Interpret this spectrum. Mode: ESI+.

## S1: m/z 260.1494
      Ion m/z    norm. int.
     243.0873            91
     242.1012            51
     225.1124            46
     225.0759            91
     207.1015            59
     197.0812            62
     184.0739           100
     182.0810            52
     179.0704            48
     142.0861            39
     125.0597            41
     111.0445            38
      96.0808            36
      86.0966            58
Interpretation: Precursor loses H2O + NH3 to 225.1124. Fragments with one fitting formula: 142.0861 C7H12NO2+, 125.0597 C7H9O2+, 111.0445 C6H7O2+, 96.0808 C6H10N+, 86.0966 C5H12N+. Retention time: 2.3 min.

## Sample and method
Source given for the study: Ocean Environmental Samples
Instrument: Q Exactive
Method: Q Exactive
Study: 220420 EcoHABMBARI0421 EnvMetabOrbi
Repository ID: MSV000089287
